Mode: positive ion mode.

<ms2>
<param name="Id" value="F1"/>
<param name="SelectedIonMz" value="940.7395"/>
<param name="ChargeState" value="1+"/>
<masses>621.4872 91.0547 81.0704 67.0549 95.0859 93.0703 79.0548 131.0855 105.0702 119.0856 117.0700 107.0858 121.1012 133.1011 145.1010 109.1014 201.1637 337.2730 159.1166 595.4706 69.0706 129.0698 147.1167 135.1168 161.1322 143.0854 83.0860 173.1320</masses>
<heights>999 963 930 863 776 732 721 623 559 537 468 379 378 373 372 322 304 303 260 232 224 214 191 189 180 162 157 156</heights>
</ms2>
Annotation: Ion formula C61H98NO6+; adduct and structure open. Class: Glycerolipids. Eluted at 17.1 min.
Peak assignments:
- 67.0549 C5H7+
- 69.0706 C5H9+
- 79.0548 C6H7+
- 81.0704 C6H9+
- 83.0860 C6H11+
- 91.0547 C7H7+
- 93.0703 C7H9+
- 95.0859 C7H11+
- 105.0702 C8H9+
- 107.0858 C8H11+
- 109.1014 C8H13+
- 117.0700 C9H9+
- 119.0856 C9H11+
- 121.1012 C9H13+
- 129.0698 C10H9+
- 131.0855 C10H11+
- 133.1011 C10H13+
- 135.1168 C10H15+
- 143.0854 C11H11+
- 145.1010 C11H13+
- 147.1167 C11H15+
- 159.1166 C12H15+
- 161.1322 C12H17+
- 173.1320 C13H17+
- 201.1637 C15H21+

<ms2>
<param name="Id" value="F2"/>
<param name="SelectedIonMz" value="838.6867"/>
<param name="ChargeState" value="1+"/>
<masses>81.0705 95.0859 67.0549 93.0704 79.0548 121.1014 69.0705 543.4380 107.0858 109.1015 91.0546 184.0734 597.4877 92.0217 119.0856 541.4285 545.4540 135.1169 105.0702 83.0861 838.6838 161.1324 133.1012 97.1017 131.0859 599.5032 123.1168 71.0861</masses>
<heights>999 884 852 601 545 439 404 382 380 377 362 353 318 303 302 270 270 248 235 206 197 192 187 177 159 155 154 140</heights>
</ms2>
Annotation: Fragments with one fitting formula: 135.1169 C10H15+, 133.1012 C10H13+, 131.0859 C10H11+, 123.1168 C9H15+, 121.1014 C9H13+, 119.0856 C9H11+, 109.1015 C8H13+, 107.0858 C8H11+, 105.0702 C8H9+, 97.1017 C7H13+, 95.0859 C7H11+, 93.0704 C7H9+, 91.0546 C7H7+, 83.0861 C6H11+, 81.0705 C6H9+, 79.0548 C6H7+, 71.0861 C5H11+, 69.0705 C5H9+, 67.0549 C5H7+. Eluted at 17.0 min.

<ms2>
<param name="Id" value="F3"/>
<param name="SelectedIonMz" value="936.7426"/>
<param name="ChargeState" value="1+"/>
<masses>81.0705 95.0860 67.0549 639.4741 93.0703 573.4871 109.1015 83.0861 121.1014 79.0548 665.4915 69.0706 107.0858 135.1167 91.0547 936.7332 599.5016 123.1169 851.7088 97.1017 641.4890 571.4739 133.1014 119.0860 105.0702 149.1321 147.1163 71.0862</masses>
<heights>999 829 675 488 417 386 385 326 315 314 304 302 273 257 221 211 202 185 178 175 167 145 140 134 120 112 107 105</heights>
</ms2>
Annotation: Fragments with one fitting formula: 135.1167 C10H15+, 133.1014 C10H13+, 123.1169 C9H15+, 121.1014 C9H13+, 119.0860 C9H11+, 109.1015 C8H13+, 107.0858 C8H11+, 105.0702 C8H9+, 97.1017 C7H13+, 95.0860 C7H11+, 93.0703 C7H9+, 91.0547 C7H7+, 83.0861 C6H11+, 81.0705 C6H9+, 79.0548 C6H7+, 71.0862 C5H11+, 69.0706 C5H9+, 67.0549 C5H7+. Eluted at 17.3 min.

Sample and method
Species: Homo sapiens
Mass spectrometer: Q-Exactive MS
Study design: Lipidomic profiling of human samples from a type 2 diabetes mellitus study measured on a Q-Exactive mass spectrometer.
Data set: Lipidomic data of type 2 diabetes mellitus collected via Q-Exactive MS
Keywords: metabolomics
